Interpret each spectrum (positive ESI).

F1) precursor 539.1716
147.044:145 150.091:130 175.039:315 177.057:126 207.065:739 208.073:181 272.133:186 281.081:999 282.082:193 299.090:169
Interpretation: By mass alone: 150.091 C9H12NO+. Retention time: 2.0 min.

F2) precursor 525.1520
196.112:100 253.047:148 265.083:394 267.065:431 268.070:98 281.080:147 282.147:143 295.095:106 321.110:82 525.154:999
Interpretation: Ion formula probably C29H26NaO8+. (p = 0.57). Retention time: 6.4 min.
Peaks:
- m/z 253.047 C13H10NaO4+
- m/z 265.083 C15H14NaO3+
- m/z 267.065 C16H11O4+
- m/z 281.080 C17H13O4+
- m/z 295.095 C18H15O4+
- m/z 321.110 C18H18NaO4+
- m/z 525.154 C29H26NaO8+ (precursor)

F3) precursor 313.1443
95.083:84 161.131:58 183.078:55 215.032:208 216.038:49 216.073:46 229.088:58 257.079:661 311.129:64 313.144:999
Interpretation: Composition C19H21O4+; not identified further. Retention time: 8.6 min.

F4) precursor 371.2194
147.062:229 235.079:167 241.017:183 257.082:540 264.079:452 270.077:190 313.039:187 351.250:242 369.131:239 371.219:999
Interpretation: No confident match or formula. Retention time: 7.0 min.

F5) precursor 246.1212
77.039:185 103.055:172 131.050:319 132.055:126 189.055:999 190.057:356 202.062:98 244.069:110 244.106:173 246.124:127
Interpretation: Ion formula probably C15H17O3+. What was isolated is the M+1 isotope of that ion. (p = 0.60). Retention time: 15.0 min.

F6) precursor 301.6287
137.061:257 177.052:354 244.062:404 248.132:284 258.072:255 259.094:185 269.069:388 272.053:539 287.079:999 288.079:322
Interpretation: No annotation. Retention time: 5.1 min.

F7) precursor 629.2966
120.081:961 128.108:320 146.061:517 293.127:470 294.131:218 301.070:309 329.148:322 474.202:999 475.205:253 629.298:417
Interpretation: By mass alone: 120.081 C8H10N+. Commonly read as 120.081 (phenylalanine immonium), though other structures fit. Retention time: 4.5 min.

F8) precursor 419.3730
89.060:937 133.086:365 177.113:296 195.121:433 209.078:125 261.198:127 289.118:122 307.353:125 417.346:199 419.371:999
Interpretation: Ion C24H51O5+, likely [M+H]+ of C24H50O5; structure open. Retention time: 10.6 min.

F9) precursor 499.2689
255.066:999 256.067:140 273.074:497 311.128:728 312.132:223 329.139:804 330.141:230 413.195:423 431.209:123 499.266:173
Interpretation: Ion formula probably C29H39O7+. (p = 0.64). Retention time: 8.9 min.
Peaks:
- m/z 255.066 C15H11O4+
- m/z 311.128 C19H19O4+
- m/z 329.139 C19H21O5+
- m/z 413.195 C24H29O6+
- m/z 499.266 C29H39O7+ (precursor)

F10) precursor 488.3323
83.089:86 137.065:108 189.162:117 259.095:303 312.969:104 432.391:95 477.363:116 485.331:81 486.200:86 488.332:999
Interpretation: Not annotated. Retention time: 11.2 min.

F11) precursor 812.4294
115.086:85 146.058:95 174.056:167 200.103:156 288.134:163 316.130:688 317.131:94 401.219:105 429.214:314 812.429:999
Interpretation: By mass alone: 115.086 C5H11N2O+. Retention time: 4.3 min.

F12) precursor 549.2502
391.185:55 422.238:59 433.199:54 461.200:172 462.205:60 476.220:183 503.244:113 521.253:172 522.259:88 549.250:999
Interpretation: Ion formula probably C33H33N4O4+. (p = 0.59). Retention time: 10.0 min.
Peaks:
- m/z 433.199 C25H27N3O4+•
- m/z 503.244 C32H31N4O2+
- m/z 521.253 C32H33N4O3+
- m/z 549.250 C33H33N4O4+ (precursor)

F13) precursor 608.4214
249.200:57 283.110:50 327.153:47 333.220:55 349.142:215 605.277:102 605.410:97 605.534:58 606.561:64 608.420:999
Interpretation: Unknown. Retention time: 13.4 min.

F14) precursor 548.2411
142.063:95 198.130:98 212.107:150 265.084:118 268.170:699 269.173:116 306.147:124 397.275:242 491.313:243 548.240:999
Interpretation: No annotation. Retention time: 7.5 min.

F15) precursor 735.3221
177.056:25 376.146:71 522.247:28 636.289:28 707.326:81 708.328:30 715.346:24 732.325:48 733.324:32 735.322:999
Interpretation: [M+Na]+ of C37H44N8O7; a weak lead is Citrusin II, CC1NC(=O)C2CCCN2C(=O)CNC(=O)CNC(=O)C(Cc2c[nH]c3ccccc23)NC(=O)C(Cc2ccccc2)NC(=O)C2CCCN2C1=O or something close to it. (p = 0.51). Retention time: 4.0 min.
Peaks:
- m/z 636.289 C33H39N7NaO5+
- m/z 707.326 C36H44N8NaO6+
- m/z 735.322 C37H44N8NaO7+ (precursor)

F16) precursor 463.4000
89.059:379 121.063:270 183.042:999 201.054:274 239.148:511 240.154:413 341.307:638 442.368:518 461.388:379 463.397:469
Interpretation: Ion formula probably C26H55O6+. This scan alone may not settle the call. Some main peaks are unassigned, so the spectrum may be mixed. Retention time: 10.6 min.

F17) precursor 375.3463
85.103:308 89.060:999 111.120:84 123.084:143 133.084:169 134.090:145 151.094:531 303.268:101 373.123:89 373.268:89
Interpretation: Ion formula probably C22H47O4+. Retention time: 10.6 min.

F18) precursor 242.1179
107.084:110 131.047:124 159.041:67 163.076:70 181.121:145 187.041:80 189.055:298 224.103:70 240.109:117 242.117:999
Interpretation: Composition C15H16NO2+; not identified further. Retention time: 5.6 min.

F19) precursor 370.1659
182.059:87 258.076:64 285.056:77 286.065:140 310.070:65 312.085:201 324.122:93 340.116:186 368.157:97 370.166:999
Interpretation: Ion formula probably C21H24NO5+. This scan alone may not settle the call. Retention time: 7.3 min.

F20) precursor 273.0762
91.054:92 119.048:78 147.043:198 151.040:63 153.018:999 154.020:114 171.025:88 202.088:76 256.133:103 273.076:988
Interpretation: [M+H]+ of C15H12O5; a weak lead is naringenin, O=C1CC(c2ccc(O)cc2)Oc2cc(O)cc(O)c21 or something close to it. (p = 0.56). Retention time: 2.7 min.
Peaks:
- m/z 91.054 C7H7+
- m/z 147.043 C9H7O2+
- m/z 153.018 C7H5O4+
- m/z 273.076 C15H13O5+ (precursor)
Structure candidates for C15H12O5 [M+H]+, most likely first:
- 0.11 naringenin, O=C1CC(c2ccc(O)cc2)Oc2cc(O)cc(O)c21
- 0.06 5,7,3'-Trihydroxyflavanone, O=C1CC(c2cccc(O)c2)Oc2cc(O)cc(O)c21
- 0.04 Naringenin chalcone, O=C(C=Cc1ccc(O)cc1)c1c(O)cc(O)cc1O
- 0.79 other

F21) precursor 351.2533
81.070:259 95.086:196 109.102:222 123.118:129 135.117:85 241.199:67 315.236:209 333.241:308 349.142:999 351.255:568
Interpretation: Neutral losses: H2O to 333.241. By mass alone: 95.086 C7H11+, 81.070 C6H9+. Retention time: 8.0 min.

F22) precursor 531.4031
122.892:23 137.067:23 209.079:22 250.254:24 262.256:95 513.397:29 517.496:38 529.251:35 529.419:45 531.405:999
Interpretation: No annotation. Retention time: 11.5 min.

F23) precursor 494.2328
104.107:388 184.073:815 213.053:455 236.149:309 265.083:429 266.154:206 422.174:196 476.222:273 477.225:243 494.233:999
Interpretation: Neutral losses: H2O to 476.222. By mass alone: 104.107 C5H14NO+. Commonly read as 104.107 (choline), though other structures fit. Retention time: 7.3 min.

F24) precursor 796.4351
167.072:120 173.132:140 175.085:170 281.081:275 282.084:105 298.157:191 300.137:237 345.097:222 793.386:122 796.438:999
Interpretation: By mass alone: 173.132 C13H17+. Retention time: 4.3 min.

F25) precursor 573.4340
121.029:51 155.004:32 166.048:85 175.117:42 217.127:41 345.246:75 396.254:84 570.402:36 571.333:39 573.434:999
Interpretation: Ion formula probably C30H62NaO8+. Another ion of the same compound would help confirm this. Retention time: 10.5 min.

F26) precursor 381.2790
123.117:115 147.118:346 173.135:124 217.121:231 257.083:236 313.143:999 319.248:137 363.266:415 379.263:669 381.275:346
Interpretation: Ion formula probably C26H37O2+. This scan alone may not settle the call. Retention time: 8.7 min.

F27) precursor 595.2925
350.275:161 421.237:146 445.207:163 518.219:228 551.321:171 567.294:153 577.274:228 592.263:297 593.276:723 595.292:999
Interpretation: Ion formula probably C35H39N4O5+. This scan alone may not settle the call. Retention time: 10.5 min.

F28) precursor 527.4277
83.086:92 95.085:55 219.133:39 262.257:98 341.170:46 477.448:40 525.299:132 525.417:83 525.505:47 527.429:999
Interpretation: By mass alone: 95.085 C7H11+. Retention time: 11.8 min.

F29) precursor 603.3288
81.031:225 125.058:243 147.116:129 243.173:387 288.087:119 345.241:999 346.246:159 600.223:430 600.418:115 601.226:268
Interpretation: By mass alone: 147.116 C11H15+. Retention time: 7.9 min.

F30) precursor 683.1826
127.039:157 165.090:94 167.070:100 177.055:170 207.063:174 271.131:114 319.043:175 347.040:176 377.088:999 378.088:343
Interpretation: Composition C30H35O18+; not identified further. This scan alone may not settle the call. Retention time: 3.0 min.

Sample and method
Species: Citrus sinensis
Mass spectrometer: maXis 4G
Preparation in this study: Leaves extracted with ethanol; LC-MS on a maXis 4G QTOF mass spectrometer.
Sample: extract: ethanol; material: leaf; method: maXis 4G LC-MS
Title: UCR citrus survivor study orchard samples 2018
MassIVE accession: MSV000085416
